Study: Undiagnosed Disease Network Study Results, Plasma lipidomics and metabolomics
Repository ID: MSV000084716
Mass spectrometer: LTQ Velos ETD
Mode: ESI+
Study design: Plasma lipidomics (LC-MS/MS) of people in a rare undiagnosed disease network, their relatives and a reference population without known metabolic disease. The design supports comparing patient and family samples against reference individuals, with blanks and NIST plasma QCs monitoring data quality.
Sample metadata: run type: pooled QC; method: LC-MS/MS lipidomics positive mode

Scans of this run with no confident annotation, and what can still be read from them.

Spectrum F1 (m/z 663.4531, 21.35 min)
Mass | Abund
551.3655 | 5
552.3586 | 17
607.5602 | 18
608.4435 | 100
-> Ion formula C42H64O4P+; adduct and structure open. A better scan would help confirm this. Some main peaks are unassigned, so the spectrum may be mixed.

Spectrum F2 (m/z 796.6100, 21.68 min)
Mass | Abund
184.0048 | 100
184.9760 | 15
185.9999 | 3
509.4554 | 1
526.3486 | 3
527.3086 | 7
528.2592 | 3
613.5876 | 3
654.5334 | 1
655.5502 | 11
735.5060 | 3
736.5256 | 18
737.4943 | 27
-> Tentative composition C46H85NO7P+. What was isolated is the M+2 isotope of that ion.

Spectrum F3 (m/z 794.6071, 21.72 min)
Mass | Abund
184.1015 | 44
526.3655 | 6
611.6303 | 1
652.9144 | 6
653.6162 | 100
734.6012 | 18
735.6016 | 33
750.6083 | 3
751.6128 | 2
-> Tentative composition C46H85NO7P+. A better scan would help confirm this. (p = 0.72).
Annotated peaks: 526.3655 = C29H53NO5P+

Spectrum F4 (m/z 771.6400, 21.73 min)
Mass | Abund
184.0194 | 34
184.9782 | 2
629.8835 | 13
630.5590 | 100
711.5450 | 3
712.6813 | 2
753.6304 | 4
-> Tentative composition C44H88N2O6P+. A better scan would help confirm this. (p = 0.53).
Annotated peaks: 630.5590 = C37H77NO4P+

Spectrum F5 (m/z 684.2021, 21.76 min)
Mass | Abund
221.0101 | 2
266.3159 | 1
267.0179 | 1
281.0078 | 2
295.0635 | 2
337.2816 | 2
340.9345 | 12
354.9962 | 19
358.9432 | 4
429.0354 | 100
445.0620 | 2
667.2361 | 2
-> Reads as siloxane background ion. A better scan would help confirm this. (p = 0.93)

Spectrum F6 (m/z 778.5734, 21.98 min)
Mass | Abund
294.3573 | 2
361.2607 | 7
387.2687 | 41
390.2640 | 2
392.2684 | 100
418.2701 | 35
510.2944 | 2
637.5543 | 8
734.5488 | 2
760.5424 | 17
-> C45H81NO7P+; most likely C45H80NO7P as [M+H]+. No structure assigned. A better scan would help confirm this. (p = 0.79).
Annotated peaks: 387.2687 = C28H35O+ | 418.2701 = C21H41NO5P+ | 637.5543 = C43H73O3+ | 760.5424 = C45H77O7P+•

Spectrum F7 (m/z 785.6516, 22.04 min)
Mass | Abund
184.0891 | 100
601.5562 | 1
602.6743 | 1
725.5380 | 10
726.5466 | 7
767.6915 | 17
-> Likely the lipid SM 40:2;O2 (C45H89N2O6P, [M+H]+). (p = 0.80)

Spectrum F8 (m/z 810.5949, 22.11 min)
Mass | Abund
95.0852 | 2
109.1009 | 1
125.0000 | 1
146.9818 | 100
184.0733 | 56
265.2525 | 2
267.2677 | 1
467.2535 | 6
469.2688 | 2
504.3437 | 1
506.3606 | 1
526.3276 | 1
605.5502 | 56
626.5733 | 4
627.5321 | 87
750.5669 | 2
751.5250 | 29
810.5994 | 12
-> Tentative composition C44H86NNaO8P+. A better scan would help confirm this. (p = 0.84).
Annotated peaks: 146.9818 = C2H5NaO4P+ | 467.2535 = C23H41NaO6P+ | 751.5250 = C41H77NaO8P+ | 810.5994 = precursor

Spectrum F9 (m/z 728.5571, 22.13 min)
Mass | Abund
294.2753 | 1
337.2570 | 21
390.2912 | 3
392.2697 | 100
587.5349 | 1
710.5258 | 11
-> Ion formula C41H79NO7P+; adduct and structure open. Class: Glycerophospholipids. A better scan would help confirm this. (p = 0.94).
Annotated peaks: 710.5258 = C41H75O7P+•

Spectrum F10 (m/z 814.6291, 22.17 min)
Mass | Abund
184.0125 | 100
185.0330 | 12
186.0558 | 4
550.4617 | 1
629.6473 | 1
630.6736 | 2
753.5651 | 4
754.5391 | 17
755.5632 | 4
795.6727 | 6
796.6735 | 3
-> Tentative composition C46H89NO8P+. (p = 0.51).
Annotated peaks: 186.0558 = C11H8NO2+

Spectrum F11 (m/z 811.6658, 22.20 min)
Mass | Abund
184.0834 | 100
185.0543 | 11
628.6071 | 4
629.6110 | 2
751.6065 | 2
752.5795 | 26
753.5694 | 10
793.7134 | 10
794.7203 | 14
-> Likely the lipid SM 42:3;O2 (C47H91N2O6P, [M+H]+). A better scan would help confirm this. (p = 0.80).
Annotated peaks: 184.0834 = C8H12N2O3+•

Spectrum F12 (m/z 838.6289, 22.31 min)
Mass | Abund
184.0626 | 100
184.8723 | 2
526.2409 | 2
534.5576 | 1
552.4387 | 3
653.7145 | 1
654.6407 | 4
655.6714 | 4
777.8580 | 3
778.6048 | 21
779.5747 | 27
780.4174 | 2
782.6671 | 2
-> Tentative composition C48H89NO8P+. A better scan would help confirm this. Some main peaks are unassigned, so the spectrum may be mixed.

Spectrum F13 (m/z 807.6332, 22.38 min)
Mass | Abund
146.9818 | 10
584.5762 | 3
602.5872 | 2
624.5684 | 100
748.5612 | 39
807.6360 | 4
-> Tentatively the lipid SM 40:2;O2 (C45H89N2O6P, [M+Na]+). (p = 0.51).
Annotated peaks: 146.9818 = C2H5NaO4P+ | 748.5612 = C42H80NNaO6P+ | 807.6360 = precursor

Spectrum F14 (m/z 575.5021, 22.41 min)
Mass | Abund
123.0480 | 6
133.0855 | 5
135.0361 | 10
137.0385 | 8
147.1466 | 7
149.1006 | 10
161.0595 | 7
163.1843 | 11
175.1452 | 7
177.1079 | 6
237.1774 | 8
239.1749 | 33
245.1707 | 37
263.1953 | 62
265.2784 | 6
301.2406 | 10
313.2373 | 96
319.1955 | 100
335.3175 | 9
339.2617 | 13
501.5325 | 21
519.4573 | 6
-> Tentative composition C37H67O4+. A better scan would help confirm this. Some main peaks are unassigned, so the spectrum may be mixed.

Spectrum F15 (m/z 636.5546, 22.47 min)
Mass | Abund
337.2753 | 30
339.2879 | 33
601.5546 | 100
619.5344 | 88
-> Tentative composition C39H74NO5+.

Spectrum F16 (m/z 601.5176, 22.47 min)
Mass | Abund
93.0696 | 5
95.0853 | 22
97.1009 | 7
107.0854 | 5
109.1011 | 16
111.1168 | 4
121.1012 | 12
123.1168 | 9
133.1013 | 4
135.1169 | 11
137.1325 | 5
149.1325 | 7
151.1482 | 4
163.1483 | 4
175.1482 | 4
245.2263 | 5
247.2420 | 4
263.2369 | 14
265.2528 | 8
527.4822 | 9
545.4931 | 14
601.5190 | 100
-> Tentative composition C39H69O4+. (p = 0.85).
Annotated peaks: 93.0696 = C7H9+ | 95.0853 = C7H11+ | 97.1009 = C7H13+ | 107.0854 = C8H11+ | 109.1011 = C8H13+ | 111.1168 = C8H15+ | 121.1012 = C9H13+ | 123.1168 = C9H15+ | 133.1013 = C10H13+ | 135.1169 = C10H15+ | 137.1325 = C10H17+ | 149.1325 = C11H17+ | 151.1482 = C11H19+ | 163.1483 = C12H19+ | 175.1482 = C13H19+ | 245.2263 = C18H29+ | 247.2420 = C18H31+ | 263.2369 = C18H31O+ | 265.2528 = C18H33O+ | 527.4822 = C36H63O2+ | 545.4931 = C36H65O3+ | 601.5190 = precursor

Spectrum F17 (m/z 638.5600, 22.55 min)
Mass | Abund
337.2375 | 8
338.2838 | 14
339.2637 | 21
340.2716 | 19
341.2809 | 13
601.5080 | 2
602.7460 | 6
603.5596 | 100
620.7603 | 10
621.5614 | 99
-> Tentative composition C39H74NO5+. What was isolated is the M+2 isotope of that ion.

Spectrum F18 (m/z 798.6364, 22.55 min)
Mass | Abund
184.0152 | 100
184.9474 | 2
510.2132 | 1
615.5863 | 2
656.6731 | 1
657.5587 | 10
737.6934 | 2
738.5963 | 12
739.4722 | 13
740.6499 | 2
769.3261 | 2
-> Tentative composition C46H89NO7P+. (p = 0.59).
Annotated peaks: 184.0152 = C7H7NO3P+ | 657.5587 = C39H78O5P+

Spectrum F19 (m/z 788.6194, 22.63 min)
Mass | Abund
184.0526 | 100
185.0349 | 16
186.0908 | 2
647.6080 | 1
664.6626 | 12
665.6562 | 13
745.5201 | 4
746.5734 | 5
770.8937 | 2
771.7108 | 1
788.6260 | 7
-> Tentative composition C44H87NO8P+. A better scan would help confirm this. (p = 0.62).
Annotated peaks: 664.6626 = C43H86NO3+

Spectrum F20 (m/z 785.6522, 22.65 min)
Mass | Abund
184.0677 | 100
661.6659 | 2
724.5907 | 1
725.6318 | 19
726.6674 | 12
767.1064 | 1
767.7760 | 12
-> Ion formula C45H90N2O6P+; adduct and structure open. A better scan would help confirm this.

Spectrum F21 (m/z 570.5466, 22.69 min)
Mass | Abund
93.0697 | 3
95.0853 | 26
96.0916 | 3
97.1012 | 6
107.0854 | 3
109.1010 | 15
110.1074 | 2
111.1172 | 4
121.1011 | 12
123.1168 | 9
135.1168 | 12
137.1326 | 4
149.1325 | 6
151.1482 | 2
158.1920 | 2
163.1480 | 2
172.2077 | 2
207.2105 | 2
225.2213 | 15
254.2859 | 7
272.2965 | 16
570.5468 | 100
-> Tentative composition C35H72NO4+. A better scan would help confirm this. (p = 0.76).
Annotated peaks: 93.0697 = C7H9+ | 95.0853 = C7H11+ | 97.1012 = C7H13+ | 107.0854 = C8H11+ | 109.1010 = C8H13+ | 111.1172 = C8H15+ | 121.1011 = C9H13+ | 123.1168 = C9H15+ | 135.1168 = C10H15+ | 137.1326 = C10H17+ | 149.1325 = C11H17+ | 151.1482 = C11H19+ | 163.1480 = C12H19+ | 207.2105 = C15H27+ | 225.2213 = C15H29O+ | 570.5468 = precursor

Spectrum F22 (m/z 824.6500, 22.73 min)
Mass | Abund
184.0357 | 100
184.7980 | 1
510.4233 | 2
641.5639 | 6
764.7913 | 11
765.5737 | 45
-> Ion formula C48H91NO7P+; adduct and structure open. A better scan would help confirm this.
